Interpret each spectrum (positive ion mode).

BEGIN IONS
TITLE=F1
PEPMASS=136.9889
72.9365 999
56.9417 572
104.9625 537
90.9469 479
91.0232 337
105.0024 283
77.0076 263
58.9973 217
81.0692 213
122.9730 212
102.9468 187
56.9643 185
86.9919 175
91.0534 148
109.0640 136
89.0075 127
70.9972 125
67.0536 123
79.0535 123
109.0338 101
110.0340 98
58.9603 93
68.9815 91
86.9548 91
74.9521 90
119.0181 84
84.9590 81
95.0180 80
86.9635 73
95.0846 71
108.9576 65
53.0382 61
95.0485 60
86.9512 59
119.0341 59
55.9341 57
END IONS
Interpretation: Reads as iron adduct ion (FeC2H9O3+). Retention 7.7 min.

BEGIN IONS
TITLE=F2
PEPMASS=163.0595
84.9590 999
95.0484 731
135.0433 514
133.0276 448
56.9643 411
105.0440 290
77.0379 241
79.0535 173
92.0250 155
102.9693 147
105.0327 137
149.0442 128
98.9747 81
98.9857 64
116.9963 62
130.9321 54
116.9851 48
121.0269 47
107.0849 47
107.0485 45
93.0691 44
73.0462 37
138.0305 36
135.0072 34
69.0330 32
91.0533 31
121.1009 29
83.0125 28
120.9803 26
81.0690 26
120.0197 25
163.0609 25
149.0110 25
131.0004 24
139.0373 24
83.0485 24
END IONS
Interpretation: Ion formula probably C6H11O5+. Some main peaks are unassigned, so the spectrum may be mixed. Retention 7.7 min.

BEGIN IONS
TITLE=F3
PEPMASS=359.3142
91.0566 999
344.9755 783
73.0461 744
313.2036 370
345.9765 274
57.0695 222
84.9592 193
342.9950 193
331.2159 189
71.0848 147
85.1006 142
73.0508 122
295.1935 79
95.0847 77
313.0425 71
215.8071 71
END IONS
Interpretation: Composition C21H43O4+; not identified further. Some main peaks are unassigned, so the spectrum may be mixed. Retention 7.7 min.

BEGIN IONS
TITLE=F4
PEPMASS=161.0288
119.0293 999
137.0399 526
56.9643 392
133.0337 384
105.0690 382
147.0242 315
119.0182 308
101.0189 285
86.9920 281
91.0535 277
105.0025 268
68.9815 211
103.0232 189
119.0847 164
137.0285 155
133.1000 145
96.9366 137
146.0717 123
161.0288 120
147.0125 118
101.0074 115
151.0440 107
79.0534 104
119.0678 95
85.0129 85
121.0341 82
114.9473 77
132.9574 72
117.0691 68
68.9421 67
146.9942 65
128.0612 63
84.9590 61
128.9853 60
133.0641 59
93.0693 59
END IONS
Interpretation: Losses from the precursor: CO to 133.0337, C2H2O to 119.0182, C2H4O2 to 101.0074. No confident formula. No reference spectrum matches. Retention 7.7 min.

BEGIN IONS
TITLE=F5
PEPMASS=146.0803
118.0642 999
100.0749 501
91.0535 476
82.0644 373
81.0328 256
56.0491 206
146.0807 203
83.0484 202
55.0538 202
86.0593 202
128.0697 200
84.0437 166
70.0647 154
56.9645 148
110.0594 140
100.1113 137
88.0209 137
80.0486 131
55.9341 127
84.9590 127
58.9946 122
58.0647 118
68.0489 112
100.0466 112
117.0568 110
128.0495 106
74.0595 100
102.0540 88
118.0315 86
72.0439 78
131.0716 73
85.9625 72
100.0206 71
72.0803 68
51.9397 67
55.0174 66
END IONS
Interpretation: Ion formula probably C6H12NO3+. Retention 7.7 min.
Assigned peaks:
  146.0807 precursor
  128.0697 C6H10NO2+ loss of H2O
  110.0594 C6H8NO+ loss of 2 H2O
  102.0540 C4H8NO2+ loss of C2H4O
  100.0749 C5H10NO+ loss of CH2O2
  86.0593 C4H8NO+ loss of C2H4O2
  84.0437 C4H6NO+ loss of C2H6O2
  83.0484 C5H7O+ loss of CH5NO2
  82.0644 C5H8N+ loss of CH2O2 + H2O
  81.0328 C5H5O+ loss of CH7NO2
  80.0486 C5H6N+ loss of CH6O3
  74.0595 C3H8NO+ loss of C3H4O2
  72.0803 C4H10N+ loss of C2H2O3
  72.0439 C3H6NO+ loss of C3H6O2
  70.0647 C4H8N+ loss of C2H4O3
  68.0489 C4H6N+ loss of C2H6O3
  58.0647 C3H8N+ loss of C3H4O3
  56.0491 C3H6N+ loss of C3H6O3
  55.0538 C4H7+ loss of C2H5NO3
  55.0174 C3H3O+ loss of C3H9NO2

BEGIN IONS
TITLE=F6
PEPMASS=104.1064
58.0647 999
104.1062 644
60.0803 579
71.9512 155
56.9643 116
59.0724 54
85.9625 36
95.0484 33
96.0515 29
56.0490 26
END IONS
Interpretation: [M]+ of C5H14NO; a weak lead is Choline, C[N+](C)(C)CCO or something close to it. Class: Organonitrogen compounds. Retention 7.7 min.
Assigned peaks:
  104.1062 precursor
  60.0803 C3H10N+ loss of C2H4O
  58.0647 C3H8N+ loss of C2H6O
Possible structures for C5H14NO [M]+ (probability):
  0.45 Choline, C[N+](C)(C)CCO
  0.55 something else

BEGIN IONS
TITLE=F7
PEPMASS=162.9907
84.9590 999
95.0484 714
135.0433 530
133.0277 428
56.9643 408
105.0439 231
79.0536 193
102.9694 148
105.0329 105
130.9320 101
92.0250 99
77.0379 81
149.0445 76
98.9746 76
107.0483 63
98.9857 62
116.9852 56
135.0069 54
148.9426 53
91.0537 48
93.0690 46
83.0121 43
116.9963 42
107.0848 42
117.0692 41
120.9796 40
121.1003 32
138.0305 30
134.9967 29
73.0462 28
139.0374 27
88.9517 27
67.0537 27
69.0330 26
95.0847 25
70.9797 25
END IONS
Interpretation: Reads as calcium adduct ion (CaC3H7O5+). Retention 7.7 min.

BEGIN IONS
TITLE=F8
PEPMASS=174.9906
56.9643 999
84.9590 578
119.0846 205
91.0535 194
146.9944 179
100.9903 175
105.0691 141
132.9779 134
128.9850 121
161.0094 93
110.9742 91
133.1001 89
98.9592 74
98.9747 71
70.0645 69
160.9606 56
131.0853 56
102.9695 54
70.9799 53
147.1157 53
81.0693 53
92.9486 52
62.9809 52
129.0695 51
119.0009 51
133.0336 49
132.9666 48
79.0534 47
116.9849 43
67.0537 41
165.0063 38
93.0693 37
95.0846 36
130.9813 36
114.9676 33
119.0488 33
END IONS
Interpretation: Losses from the precursor: CO to 146.9944, CH2O2 to 128.9850, C2H2O3 to 100.9903. No confident formula. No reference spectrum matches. Retention 7.7 min.

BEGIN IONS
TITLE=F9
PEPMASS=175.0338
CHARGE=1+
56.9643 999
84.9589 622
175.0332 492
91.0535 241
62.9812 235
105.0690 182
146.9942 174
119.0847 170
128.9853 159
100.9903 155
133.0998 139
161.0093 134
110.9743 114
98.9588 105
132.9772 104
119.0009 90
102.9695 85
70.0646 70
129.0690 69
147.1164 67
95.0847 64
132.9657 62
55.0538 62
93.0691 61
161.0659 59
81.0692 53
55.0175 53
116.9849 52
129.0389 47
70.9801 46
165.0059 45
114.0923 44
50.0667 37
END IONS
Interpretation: No confident formula. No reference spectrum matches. Retention 7.7 min.

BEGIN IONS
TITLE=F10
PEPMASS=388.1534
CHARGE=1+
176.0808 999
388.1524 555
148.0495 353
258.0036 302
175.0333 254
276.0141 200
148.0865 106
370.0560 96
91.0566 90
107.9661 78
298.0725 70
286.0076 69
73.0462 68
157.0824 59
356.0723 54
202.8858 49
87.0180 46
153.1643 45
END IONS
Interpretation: C19H23ClN5O2+; most likely C19H22ClN5O2 as [M+H]+. No structure assigned. This scan alone may not settle the call. Retention 7.7 min.
Assigned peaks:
  388.1524 precursor
  298.0725 C16H13ClN3O+ loss of C3H10N2O
  176.0808 C9H10N3O+
  148.0865 C8H10N3+
  148.0495 C7H6N3O+
  87.0180 C2H3N2O2+
Possible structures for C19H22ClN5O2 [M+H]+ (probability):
  0.37 4'-hydroxytrazodone, O=c1n(CCCN2CCN(c3ccc(O)c(Cl)c3)CC2)nc2ccccn12
  0.03 O=c1n(CCC[N+]2([O-])CCN(c3cccc(Cl)c3)CC2)nc2ccccn12
  0.60 something else

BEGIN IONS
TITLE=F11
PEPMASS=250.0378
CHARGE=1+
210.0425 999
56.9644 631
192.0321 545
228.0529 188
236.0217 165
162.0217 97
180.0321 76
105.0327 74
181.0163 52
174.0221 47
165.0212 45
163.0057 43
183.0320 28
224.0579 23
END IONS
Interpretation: Reads as calcium adduct ion (CaC10H12NO4+). Retention 7.7 min.

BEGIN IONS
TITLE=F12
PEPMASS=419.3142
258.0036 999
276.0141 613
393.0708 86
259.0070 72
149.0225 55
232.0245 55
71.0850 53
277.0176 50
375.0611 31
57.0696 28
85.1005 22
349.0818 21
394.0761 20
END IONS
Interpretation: Composition C26H43O4+; not identified further. This scan alone may not settle the call. Some main peaks are unassigned, so the spectrum may be mixed. Retention 7.7 min.

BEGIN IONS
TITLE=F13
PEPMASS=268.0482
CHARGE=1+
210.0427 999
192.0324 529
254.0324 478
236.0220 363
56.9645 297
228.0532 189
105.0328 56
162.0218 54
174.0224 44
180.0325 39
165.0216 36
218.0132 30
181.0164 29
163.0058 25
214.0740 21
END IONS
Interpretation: Reads as calcium adduct ion (CaC10H14NO5+). Retention 7.7 min.

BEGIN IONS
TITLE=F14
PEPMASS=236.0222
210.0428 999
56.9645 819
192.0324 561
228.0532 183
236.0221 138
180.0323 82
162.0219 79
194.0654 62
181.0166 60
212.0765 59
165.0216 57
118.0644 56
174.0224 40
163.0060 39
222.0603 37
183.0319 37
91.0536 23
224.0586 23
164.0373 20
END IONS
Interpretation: Reads as calcium adduct ion (CaC9H10NO4+). Retention 7.7 min.

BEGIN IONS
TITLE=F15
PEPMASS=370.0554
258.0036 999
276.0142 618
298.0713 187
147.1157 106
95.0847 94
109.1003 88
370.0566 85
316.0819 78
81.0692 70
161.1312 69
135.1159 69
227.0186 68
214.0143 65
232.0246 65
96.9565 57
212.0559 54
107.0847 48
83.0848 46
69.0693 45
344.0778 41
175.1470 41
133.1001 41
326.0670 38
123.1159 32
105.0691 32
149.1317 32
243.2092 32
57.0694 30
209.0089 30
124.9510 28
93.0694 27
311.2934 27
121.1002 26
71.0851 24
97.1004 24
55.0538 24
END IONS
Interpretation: Fragments with one fitting formula: 161.1312 C12H17+, 147.1157 C11H15+, 135.1159 C10H15+, 109.1003 C8H13+, 95.0847 C7H11+, 81.0692 C6H9+. No confident formula. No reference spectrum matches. Retention 7.8 min.

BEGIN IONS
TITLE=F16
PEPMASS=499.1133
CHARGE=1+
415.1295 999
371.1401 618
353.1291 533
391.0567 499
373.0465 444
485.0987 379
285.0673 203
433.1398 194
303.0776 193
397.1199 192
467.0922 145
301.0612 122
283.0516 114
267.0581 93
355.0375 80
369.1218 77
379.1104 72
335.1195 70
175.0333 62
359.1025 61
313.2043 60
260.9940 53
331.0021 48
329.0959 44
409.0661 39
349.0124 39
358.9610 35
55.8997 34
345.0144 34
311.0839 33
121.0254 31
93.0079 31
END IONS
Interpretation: Reads as iron adduct ion (FeC17H33NO10S+). Retention 7.8 min.

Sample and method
Organism: Homo sapiens
Acquired on: Orbitrap Fusion Lumos
Study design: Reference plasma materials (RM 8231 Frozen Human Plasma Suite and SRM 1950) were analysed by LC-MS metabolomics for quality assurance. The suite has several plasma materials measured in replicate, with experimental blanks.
Extract: cold ethanol protein precipitation
Material: plasma (NIST SRM 1950)
Method: C18 HSS T3, positive mode
Title: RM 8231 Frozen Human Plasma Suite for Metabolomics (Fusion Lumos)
